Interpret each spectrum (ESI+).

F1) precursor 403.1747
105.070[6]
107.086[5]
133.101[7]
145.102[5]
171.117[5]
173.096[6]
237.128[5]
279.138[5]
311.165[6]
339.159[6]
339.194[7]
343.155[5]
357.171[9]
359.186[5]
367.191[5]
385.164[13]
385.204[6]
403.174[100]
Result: Ion formula probably C22H27O7+. tR 7.0 min.
Annotated peaks: 105.070: C8H9+; 107.086: C8H11+; 133.101: C10H13+; 145.102: C11H13+; 171.117: C13H15+; 173.096: C12H13O+; 237.128: C17H17O+; 279.138: C19H19O2+; 311.165: C20H23O3+; 339.159: C21H23O4+; 343.155: C20H23O5+; 357.171: C21H25O5+; 359.186: C21H27O5+; 403.174: precursor

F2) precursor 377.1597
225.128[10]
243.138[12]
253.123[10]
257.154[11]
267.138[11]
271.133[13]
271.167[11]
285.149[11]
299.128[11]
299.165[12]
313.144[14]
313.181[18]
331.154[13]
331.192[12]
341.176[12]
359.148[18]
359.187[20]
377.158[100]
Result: The ion is C20H25O7+. tR 7.0 min.
Annotated peaks: 225.128: C16H17O+; 243.138: C16H19O2+; 253.123: C17H17O2+; 257.154: C17H21O2+; 267.138: C18H19O2+; 271.133: C17H19O3+; 285.149: C18H21O3+; 299.128: C18H19O4+; 299.165: C19H23O3+; 313.144: C19H21O4+; 331.154: C19H23O5+; 377.158: precursor

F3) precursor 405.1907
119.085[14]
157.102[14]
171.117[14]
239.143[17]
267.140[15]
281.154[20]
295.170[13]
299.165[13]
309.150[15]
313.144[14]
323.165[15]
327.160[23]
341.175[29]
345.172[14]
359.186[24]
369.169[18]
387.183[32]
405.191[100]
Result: C22H29O7+; most likely C22H28O7 as [M+H]+. No structure assigned. tR 7.0 min.
Annotated peaks: 119.085: C9H11+; 157.102: C12H13+; 171.117: C13H15+; 239.143: C17H19O+; 281.154: C19H21O2+; 295.170: C20H23O2+; 299.165: C19H23O3+; 309.150: C20H21O3+; 313.144: C19H21O4+; 323.165: C21H23O3+; 327.160: C20H23O4+; 341.175: C21H25O4+; 359.186: C21H27O5+; 369.169: C22H25O5+; 405.191: precursor

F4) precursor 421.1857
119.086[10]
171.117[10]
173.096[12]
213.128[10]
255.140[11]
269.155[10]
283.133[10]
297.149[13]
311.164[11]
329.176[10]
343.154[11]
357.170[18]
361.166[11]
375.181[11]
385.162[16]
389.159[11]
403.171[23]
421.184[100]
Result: C22H29O8+; most likely C22H28O8 as [M+H]+. No structure assigned. tR 7.0 min.
Annotated peaks: 119.086: C9H11+; 171.117: C13H15+; 173.096: C12H13O+; 213.128: C15H17O+; 269.155: C18H21O2+; 283.133: C18H19O3+; 297.149: C19H21O3+; 311.164: C20H23O3+; 329.176: C20H25O4+; 343.154: C20H23O5+; 357.170: C21H25O5+; 375.181: C21H27O6+; 389.159: C21H25O7+; 421.184: precursor

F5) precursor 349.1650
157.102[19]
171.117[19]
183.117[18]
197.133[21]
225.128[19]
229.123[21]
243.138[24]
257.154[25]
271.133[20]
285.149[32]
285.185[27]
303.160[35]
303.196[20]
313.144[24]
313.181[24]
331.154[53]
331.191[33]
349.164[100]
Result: C19H25O6+; most likely C19H24O6 as [M+H]+. No structure assigned. tR 7.0 min.
Annotated peaks: 157.102: C12H13+; 171.117: C13H15+; 183.117: C14H15+; 197.133: C15H17+; 225.128: C16H17O+; 229.123: C15H17O2+; 243.138: C16H19O2+; 257.154: C17H21O2+; 271.133: C17H19O3+; 285.149: C18H21O3+; 303.160: C18H23O4+; 313.144: C19H21O4+; 331.154: C19H23O5+; 349.164: precursor

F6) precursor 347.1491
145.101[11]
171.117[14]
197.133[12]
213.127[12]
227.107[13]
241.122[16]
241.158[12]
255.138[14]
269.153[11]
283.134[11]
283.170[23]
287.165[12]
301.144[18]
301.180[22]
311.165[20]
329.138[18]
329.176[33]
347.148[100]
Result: C19H23O6+; most likely C19H22O6 as [M+H]+. No structure assigned. tR 7.1 min.
Annotated peaks: 145.101: C11H13+; 171.117: C13H15+; 197.133: C15H17+; 213.127: C15H17O+; 227.107: C15H15O2+; 241.122: C16H17O2+; 241.158: C17H21O+; 255.138: C17H19O2+; 269.153: C18H21O2+; 283.134: C18H19O3+; 301.144: C18H21O4+; 329.138: C19H21O5+; 347.148: precursor

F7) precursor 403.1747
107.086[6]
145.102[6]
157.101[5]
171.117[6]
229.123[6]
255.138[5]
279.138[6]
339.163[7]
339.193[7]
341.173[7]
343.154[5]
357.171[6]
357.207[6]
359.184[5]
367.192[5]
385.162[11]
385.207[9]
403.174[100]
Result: Ion formula probably C22H27O7+. tR 7.1 min.
Annotated peaks: 107.086: C8H11+; 145.102: C11H13+; 157.101: C12H13+; 171.117: C13H15+; 229.123: C15H17O2+; 255.138: C17H19O2+; 279.138: C19H19O2+; 343.154: C20H23O5+; 357.171: C21H25O5+; 403.174: precursor

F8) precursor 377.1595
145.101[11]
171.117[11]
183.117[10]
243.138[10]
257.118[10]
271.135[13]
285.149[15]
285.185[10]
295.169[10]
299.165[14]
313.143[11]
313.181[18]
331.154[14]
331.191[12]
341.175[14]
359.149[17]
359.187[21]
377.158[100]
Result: The ion is C20H25O7+. tR 7.1 min.
Annotated peaks: 145.101: C11H13+; 171.117: C13H15+; 183.117: C14H15+; 243.138: C16H19O2+; 257.118: C16H17O3+; 285.149: C18H21O3+; 299.165: C19H23O3+; 313.143: C19H21O4+; 331.154: C19H23O5+; 359.149: C20H23O6+; 377.158: precursor

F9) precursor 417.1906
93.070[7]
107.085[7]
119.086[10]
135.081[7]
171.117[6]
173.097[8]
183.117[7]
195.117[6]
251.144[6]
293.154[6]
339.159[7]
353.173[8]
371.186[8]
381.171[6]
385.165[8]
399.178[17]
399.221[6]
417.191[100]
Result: Ion formula probably C23H29O7+. tR 7.2 min.
Annotated peaks: 93.070: C7H9+; 107.085: C8H11+; 119.086: C9H11+; 135.081: C9H11O+; 171.117: C13H15+; 173.097: C12H13O+; 183.117: C14H15+; 195.117: C15H15+; 251.144: C18H19O+; 293.154: C20H21O2+; 339.159: C21H23O4+; 371.186: C22H27O5+; 381.171: C23H25O5+; 385.165: C22H25O6+; 417.191: precursor

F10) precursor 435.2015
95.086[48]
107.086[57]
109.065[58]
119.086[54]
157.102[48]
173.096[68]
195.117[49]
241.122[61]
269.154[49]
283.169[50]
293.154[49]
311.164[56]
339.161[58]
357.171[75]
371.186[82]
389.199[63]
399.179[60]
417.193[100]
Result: C23H31O8+; most likely C23H30O8 as [M+H]+. No structure assigned. tR 7.2 min.
Annotated peaks: 95.086: C7H11+; 107.086: C8H11+; 109.065: C7H9O+; 119.086: C9H11+; 157.102: C12H13+; 173.096: C12H13O+; 195.117: C15H15+; 241.122: C16H17O2+; 269.154: C18H21O2+; 283.169: C19H23O2+; 293.154: C20H21O2+; 311.164: C20H23O3+; 371.186: C22H27O5+

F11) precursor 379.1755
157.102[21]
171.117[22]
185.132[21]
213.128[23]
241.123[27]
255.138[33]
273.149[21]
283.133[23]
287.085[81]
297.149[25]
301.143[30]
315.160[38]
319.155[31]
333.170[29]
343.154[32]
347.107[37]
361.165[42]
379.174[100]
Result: C20H27O7+; most likely C20H26O7 as [M+H]+. No structure assigned. tR 7.2 min.
Annotated peaks: 157.102: C12H13+; 171.117: C13H15+; 185.132: C14H17+; 213.128: C15H17O+; 241.123: C16H17O2+; 255.138: C17H19O2+; 273.149: C17H21O3+; 283.133: C18H19O3+; 297.149: C19H21O3+; 301.143: C18H21O4+; 315.160: C19H23O4+; 319.155: C18H23O5+; 333.170: C19H25O5+; 343.154: C20H23O5+; 361.165: C20H25O6+; 379.174: precursor

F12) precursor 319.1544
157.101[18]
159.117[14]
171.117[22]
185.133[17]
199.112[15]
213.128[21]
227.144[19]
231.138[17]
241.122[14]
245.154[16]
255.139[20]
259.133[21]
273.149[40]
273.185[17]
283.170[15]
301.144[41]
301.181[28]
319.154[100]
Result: C18H23O5+; most likely C18H22O5 as [M+H]+. No structure assigned. tR 7.2 min.
Annotated peaks: 157.101: C12H13+; 159.117: C12H15+; 171.117: C13H15+; 185.133: C14H17+; 199.112: C14H15O+; 213.128: C15H17O+; 227.144: C16H19O+; 231.138: C15H19O2+; 241.122: C16H17O2+; 245.154: C16H21O2+; 255.139: C17H19O2+; 259.133: C16H19O3+; 273.149: C17H21O3+; 301.144: C18H21O4+; 319.154: precursor

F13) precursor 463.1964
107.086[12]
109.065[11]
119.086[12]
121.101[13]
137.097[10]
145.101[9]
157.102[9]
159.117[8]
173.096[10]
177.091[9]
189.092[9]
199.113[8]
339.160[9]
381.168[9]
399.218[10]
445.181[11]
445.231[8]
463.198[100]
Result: Ion formula probably C24H31O9+. tR 7.2 min.
Annotated peaks: 107.086: C8H11+; 109.065: C7H9O+; 119.086: C9H11+; 121.101: C9H13+; 137.097: C9H13O+; 145.101: C11H13+; 157.102: C12H13+; 159.117: C12H15+; 173.096: C12H13O+; 177.091: C11H13O2+; 189.092: C12H13O2+; 199.113: C14H15O+; 339.160: C21H23O4+; 463.198: precursor

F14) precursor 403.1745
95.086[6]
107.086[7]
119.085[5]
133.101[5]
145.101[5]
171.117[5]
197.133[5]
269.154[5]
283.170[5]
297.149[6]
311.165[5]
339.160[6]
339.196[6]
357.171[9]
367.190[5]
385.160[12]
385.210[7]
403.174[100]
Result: Ion formula probably C22H27O7+. This scan alone may not settle the call. tR 7.2 min.
Annotated peaks: 95.086: C7H11+; 107.086: C8H11+; 119.085: C9H11+; 133.101: C10H13+; 145.101: C11H13+; 171.117: C13H15+; 197.133: C15H17+; 269.154: C18H21O2+; 283.170: C19H23O2+; 297.149: C19H21O3+; 311.165: C20H23O3+; 339.160: C21H23O4+; 357.171: C21H25O5+; 403.174: precursor

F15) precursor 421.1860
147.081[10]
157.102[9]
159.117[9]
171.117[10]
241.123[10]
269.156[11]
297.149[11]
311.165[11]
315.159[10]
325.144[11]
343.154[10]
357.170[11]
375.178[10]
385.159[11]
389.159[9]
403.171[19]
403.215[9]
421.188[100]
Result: The ion is C22H29O8+. tR 7.2 min.
Annotated peaks: 147.081: C10H11O+; 157.102: C12H13+; 159.117: C12H15+; 171.117: C13H15+; 241.123: C16H17O2+; 297.149: C19H21O3+; 311.165: C20H23O3+; 315.159: C19H23O4+; 325.144: C20H21O4+; 343.154: C20H23O5+; 357.170: C21H25O5+; 389.159: C21H25O7+; 421.188: precursor

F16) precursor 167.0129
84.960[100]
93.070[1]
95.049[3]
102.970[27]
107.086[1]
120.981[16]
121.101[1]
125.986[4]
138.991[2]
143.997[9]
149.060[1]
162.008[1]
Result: Likely inorganic or metal-containing ion. tR 7.3 min.

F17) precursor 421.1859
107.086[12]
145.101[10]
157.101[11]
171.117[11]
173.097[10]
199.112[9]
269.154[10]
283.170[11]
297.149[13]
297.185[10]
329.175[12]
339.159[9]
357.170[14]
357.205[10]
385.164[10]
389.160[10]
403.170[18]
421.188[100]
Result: C22H29O8+; most likely C22H28O8 as [M+H]+. No structure assigned. tR 7.3 min.
Structure candidates for C22H28O8 [M+H]+, most likely first: 9% COC1=C(OC)C(=O)C2(C)C(C1)CC1OC(=O)CC3C(CO)=C(OC)C(=O)C2C13C; 5% CC(=O)OC1C(=O)OC2CC3C(C)=CC(=O)C(O)C3(C)C3C4OCC23C1C(C)C4O (in silico); 86% something else
Annotated peaks: 107.086: C8H11+; 145.101: C11H13+; 157.101: C12H13+; 171.117: C13H15+; 173.097: C12H13O+; 199.112: C14H15O+; 269.154: C18H21O2+; 283.170: C19H23O2+; 297.149: C19H21O3+; 297.185: C20H25O2+; 329.175: C20H25O4+; 339.159: C21H23O4+; 357.170: C21H25O5+; 385.164: C22H25O6+; 389.160: C21H25O7+; 421.188: precursor

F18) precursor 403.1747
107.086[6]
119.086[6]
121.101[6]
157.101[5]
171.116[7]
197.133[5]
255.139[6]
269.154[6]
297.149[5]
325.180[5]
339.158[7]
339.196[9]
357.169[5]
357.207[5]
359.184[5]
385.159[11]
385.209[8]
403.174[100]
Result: Ion formula probably C22H27O7+. This scan alone may not settle the call. tR 7.3 min.
Annotated peaks: 107.086: C8H11+; 119.086: C9H11+; 121.101: C9H13+; 157.101: C12H13+; 171.116: C13H15+; 197.133: C15H17+; 255.139: C17H19O2+; 269.154: C18H21O2+; 297.149: C19H21O3+; 325.180: C21H25O3+; 357.169: C21H25O5+; 403.174: precursor

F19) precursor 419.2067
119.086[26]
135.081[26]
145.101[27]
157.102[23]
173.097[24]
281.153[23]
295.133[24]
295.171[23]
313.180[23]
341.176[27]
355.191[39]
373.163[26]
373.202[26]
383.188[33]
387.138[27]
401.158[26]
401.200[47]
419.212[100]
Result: Ion formula probably C23H31O7+. tR 7.3 min.
Annotated peaks: 119.086: C9H11+; 135.081: C9H11O+; 145.101: C11H13+; 157.102: C12H13+; 173.097: C12H13O+; 281.153: C19H21O2+; 295.171: C20H23O2+; 313.180: C20H25O3+; 341.176: C21H25O4+; 355.191: C22H27O4+; 373.202: C22H29O5+; 419.212: precursor

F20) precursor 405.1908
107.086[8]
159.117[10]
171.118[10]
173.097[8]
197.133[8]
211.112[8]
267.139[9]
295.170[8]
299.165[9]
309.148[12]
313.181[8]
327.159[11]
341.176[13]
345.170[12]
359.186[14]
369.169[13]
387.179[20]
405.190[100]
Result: C22H29O7+; most likely C22H28O7 as [M+H]+. No structure assigned. tR 7.3 min.
Annotated peaks: 107.086: C8H11+; 159.117: C12H15+; 171.118: C13H15+; 173.097: C12H13O+; 197.133: C15H17+; 211.112: C15H15O+; 267.139: C18H19O2+; 295.170: C20H23O2+; 299.165: C19H23O3+; 309.148: C20H21O3+; 313.181: C20H25O3+; 327.159: C20H23O4+; 341.176: C21H25O4+; 345.170: C20H25O5+; 359.186: C21H27O5+; 369.169: C22H25O5+; 405.190: precursor

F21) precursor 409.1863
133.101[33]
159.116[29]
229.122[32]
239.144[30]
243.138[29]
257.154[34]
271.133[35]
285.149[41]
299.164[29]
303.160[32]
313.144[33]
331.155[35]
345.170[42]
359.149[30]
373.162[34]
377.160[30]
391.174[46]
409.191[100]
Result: Probably not a sample metabolite as such: calcium adduct ion, CaC17H36NO5Cl+. tR 7.4 min.

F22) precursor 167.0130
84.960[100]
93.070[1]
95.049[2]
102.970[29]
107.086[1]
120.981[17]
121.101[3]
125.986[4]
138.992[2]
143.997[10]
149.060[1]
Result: Likely inorganic or metal-containing ion. tR 7.4 min.

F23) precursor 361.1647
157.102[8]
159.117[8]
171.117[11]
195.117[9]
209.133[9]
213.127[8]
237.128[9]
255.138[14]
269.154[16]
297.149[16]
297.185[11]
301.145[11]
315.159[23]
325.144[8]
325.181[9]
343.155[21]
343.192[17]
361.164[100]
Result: C20H25O6+; most likely C20H24O6 as [M+H]+. No structure assigned. tR 7.4 min.
Annotated peaks: 157.102: C12H13+; 159.117: C12H15+; 171.117: C13H15+; 195.117: C15H15+; 209.133: C16H17+; 213.127: C15H17O+; 237.128: C17H17O+; 255.138: C17H19O2+; 269.154: C18H21O2+; 297.149: C19H21O3+; 315.159: C19H23O4+; 325.144: C20H21O4+; 343.155: C20H23O5+; 361.164: precursor

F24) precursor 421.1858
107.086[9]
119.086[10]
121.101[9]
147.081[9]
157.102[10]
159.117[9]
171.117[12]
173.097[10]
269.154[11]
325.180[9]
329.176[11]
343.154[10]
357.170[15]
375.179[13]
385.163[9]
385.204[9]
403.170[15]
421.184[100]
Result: C22H29O8+; most likely C22H28O8 as [M+H]+. No structure assigned. tR 7.4 min.
Annotated peaks: 107.086: C8H11+; 119.086: C9H11+; 121.101: C9H13+; 147.081: C10H11O+; 157.102: C12H13+; 159.117: C12H15+; 171.117: C13H15+; 173.097: C12H13O+; 269.154: C18H21O2+; 325.180: C21H25O3+; 329.176: C20H25O4+; 343.154: C20H23O5+; 357.170: C21H25O5+; 421.184: precursor

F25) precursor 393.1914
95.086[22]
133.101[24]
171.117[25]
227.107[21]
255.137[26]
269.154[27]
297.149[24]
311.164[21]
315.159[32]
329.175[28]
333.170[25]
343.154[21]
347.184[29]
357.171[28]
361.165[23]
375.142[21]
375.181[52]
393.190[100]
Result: C21H29O7+; most likely C21H28O7 as [M+H]+. No structure assigned. tR 7.5 min.
Annotated peaks: 95.086: C7H11+; 133.101: C10H13+; 171.117: C13H15+; 227.107: C15H15O2+; 255.137: C17H19O2+; 269.154: C18H21O2+; 297.149: C19H21O3+; 311.164: C20H23O3+; 315.159: C19H23O4+; 329.175: C20H25O4+; 333.170: C19H25O5+; 343.154: C20H23O5+; 357.171: C21H25O5+; 361.165: C20H25O6+; 375.181: C21H27O6+; 393.190: precursor

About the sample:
Source given for the study: environmental samples
MS platform: Q Exactive
Extract: solid phase extraction (PPL), methanol
Material: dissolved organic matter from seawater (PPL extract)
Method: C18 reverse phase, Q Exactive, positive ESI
Data set: Lab ETNP 2017 and 2018
